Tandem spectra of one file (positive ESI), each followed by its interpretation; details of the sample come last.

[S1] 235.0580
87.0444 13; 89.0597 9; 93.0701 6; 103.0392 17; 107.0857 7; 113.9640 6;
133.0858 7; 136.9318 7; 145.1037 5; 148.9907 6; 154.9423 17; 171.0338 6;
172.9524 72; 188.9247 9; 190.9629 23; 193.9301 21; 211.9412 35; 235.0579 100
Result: Small ions: 107.0857 C8H11+, 103.0392 C4H7O3+, 93.0701 C7H9+, 89.0597 C4H9O2+, 87.0444 C4H7O2+. RT 0.7 min.

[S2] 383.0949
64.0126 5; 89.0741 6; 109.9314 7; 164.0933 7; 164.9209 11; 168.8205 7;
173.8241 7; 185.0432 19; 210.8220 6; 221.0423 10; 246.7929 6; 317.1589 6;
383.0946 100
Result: Tentative composition C15H20NaO10+. RT 0.7 min.

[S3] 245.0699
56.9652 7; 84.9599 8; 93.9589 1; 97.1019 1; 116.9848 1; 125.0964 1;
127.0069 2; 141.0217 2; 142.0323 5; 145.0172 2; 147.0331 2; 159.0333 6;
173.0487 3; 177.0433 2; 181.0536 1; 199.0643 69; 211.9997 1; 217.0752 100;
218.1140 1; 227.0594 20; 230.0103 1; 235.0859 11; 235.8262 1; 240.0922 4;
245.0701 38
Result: Reads as metal adduct ion. Estimated probability 0.85. RT 0.7 min.

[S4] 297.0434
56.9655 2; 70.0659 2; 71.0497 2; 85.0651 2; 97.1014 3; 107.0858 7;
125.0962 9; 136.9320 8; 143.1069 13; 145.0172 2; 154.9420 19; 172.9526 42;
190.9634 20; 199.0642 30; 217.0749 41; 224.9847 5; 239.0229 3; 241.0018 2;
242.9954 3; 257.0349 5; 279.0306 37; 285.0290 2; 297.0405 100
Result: Small ions: 107.0858 C8H11+, 71.0497 C4H7O+. RT 0.7 min.

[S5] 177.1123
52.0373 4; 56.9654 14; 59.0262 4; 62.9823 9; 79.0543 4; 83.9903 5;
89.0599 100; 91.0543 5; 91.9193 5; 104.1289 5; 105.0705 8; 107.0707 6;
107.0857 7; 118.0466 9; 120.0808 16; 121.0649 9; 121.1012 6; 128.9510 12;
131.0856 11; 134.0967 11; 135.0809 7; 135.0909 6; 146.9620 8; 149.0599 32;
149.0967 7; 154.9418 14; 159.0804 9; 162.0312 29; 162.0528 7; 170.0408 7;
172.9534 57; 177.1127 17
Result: The ion at 89.0599 would be the monomer if this is a proton-bound dimer. Small ions: 134.0967 C9H12N+, 120.0808 C8H10N+, 107.0707 C4H11O3+, 89.0599 C4H9O2+. Possible markers: 120.0808 (phenylalanine immonium), 89.0599 (polyethylene glycol unit). RT 0.8 min.

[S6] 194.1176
56.9653 1; 58.0657 15 C3H8N+ (C8H8O2 lost); 95.9009 1; 107.0496 2; 117.8761 1; 135.0442 46 C8H7O2+ (C3H9N lost);
162.0677 1; 162.0808 2; 170.0415 2; 170.9144 2; 176.0699 2; 186.9920 1;
188.9248 8; 189.0439 1; 194.1177 100 C11H16NO2+ precursor
Result: The ion is C11H16NO2+. This scan alone may not settle the call. Estimated probability 0.95. RT 0.8 min.

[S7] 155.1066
56.9653 11; 65.0391 4 C5H5+ (C4H10O2 lost); 67.0547 10 C5H7+ (C4H8O2 lost); 69.0339 4 C4H5O+ (C5H10O lost); 69.0703 7 C5H9+ (C4H6O2 lost); 70.0654 3;
71.0496 17 C4H7O+ (C5H8O lost); 72.9375 12; 79.0544 6 C6H7+ (C3H8O2 lost); 81.0339 3 C5H5O+ (C4H10O lost); 81.0701 8 C6H9+ (C3H6O2 lost); 85.0651 15 C5H9O+ (C4H6O lost);
90.9478 6; 93.0702 15 C7H9+ (C2H6O2 lost); 95.0493 26 C6H7O+ (C3H8O lost); 95.0857 41 C7H11+ (C2H4O2 lost); 97.0650 78 C6H9O+ (C3H6O lost); 99.0442 52 C5H7O2+ (C4H8 lost);
107.0858 6 C8H11+ (CH4O2 lost); 109.0649 21 C7H9O+ (C2H6O lost); 109.1013 17 C8H13+ (CH2O2 lost); 111.0441 17 C6H7O2+ (C3H8 lost); 111.0805 15 C7H11O+ (C2H4O lost); 113.0963 3;
113.9639 28; 119.0855 4 C9H11+ (2 H2O lost); 123.0440 5; 127.0391 10; 127.0756 4 C7H11O2+ (C2H4 lost); 131.9743 18;
136.9312 10; 137.0232 15; 137.0598 6; 137.0962 19 C9H13O+ (H2O lost); 140.0470 25; 155.1068 100 C9H15O2+ precursor
Result: C9H15O2+; most likely C9H14O2 as [M+H]+. No structure assigned. Estimated probability 0.85. RT 0.8 min.

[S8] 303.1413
89.0235 6 C3H5O3+; 98.8592 3; 102.0917 5; 123.0441 18 C7H7O2+ (C5H17NaO5 lost); 125.0965 5 C8H13O+ (C4H11NaO6 lost); 137.0599 68 C8H9O2+ (C4H15NaO5 lost);
139.0392 8 C7H7O3+ (C5H17NaO4 lost); 147.0443 10 C9H7O2+ (C3H17NaO5 lost); 151.0391 42 C8H7O3+ (C4H17NaO4 lost); 153.0555 4 C8H9O3+ (C4H15NaO4 lost); 159.9894 3; 165.0553 5 C9H9O3+ (C3H15NaO4 lost);
303.1415 100 C12H24NaO7+ precursor
Result: Tentative composition C12H24NaO7+. This ion alone may not settle the call. Estimated probability 0.67. RT 0.8 min.

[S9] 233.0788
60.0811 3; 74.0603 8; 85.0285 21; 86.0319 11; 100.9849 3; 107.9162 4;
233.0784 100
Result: Small ions: 85.0285 C4H5O2+, 74.0603 C3H8NO+, 60.0811 C3H10N+. Possible markers: 85.0285 (the acylcarnitine marker). RT 0.8 min.

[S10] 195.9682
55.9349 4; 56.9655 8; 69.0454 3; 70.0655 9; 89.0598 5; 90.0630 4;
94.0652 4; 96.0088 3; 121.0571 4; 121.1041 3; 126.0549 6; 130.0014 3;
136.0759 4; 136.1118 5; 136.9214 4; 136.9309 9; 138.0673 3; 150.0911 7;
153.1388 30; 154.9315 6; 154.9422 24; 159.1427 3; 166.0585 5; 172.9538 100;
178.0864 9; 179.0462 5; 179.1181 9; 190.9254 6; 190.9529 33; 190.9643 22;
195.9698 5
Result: Reads as inorganic or metal-containing ion. This scan alone may not settle the call. Estimated probability 0.78. RT 0.8 min.

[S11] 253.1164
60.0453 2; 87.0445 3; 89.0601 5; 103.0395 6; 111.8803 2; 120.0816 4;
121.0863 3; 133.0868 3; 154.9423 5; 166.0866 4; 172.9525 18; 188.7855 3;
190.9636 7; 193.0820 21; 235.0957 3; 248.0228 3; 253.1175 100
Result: Small ions: 121.0863 C5H13O3+, 103.0395 C4H7O3+, 89.0601 C4H9O2+, 87.0445 C4H7O2+. Possible markers: 89.0601 (polyethylene glycol unit). RT 0.9 min.

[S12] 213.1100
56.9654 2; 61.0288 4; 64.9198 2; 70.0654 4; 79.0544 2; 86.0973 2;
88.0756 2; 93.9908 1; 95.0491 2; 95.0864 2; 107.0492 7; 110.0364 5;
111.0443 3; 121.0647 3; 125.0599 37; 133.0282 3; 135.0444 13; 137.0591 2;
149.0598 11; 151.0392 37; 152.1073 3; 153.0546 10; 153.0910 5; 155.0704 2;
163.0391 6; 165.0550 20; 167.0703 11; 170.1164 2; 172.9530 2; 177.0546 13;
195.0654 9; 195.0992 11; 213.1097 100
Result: Tentative composition C9H18NaO4+. The call may need more than this one scan. RT 0.9 min.

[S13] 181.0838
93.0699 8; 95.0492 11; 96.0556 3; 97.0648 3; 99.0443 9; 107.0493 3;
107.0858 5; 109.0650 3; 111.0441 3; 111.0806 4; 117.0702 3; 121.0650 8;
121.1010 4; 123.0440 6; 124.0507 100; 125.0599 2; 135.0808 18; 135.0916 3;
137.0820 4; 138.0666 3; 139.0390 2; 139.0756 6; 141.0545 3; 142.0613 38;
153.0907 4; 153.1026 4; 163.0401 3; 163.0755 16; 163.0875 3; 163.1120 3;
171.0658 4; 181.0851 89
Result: Tentative composition C8H14NaO3+. This ion alone may not settle the call. RT 0.9 min.

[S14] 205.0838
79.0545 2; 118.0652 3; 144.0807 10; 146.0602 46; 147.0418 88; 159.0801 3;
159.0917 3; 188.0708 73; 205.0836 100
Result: Tentative composition C10H14NaO3+. This scan alone may not settle the call. RT 1.0 min.

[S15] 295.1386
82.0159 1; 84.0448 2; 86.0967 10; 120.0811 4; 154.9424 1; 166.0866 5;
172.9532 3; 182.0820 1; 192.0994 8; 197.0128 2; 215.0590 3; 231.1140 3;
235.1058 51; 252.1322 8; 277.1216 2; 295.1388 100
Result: Mass differences fit HNCO to 252.1322. Small ions: 166.0866 C9H12NO2+, 120.0811 C8H10N+, 86.0967 C5H12N+. Possible markers: 86.0967 (leucine or isoleucine immonium). RT 1.0 min.

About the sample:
Species: Homo sapiens
Mass spectrometer: Q Exactive
Clinical group: Staphylococcus aureus device infection
Treatment: bacteriophage therapy with antibiotics
Material: saliva swab
Extract: methanol-water (4:1)
Method: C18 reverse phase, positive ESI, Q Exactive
Time: day 8
Project: Bacteriophage
Repository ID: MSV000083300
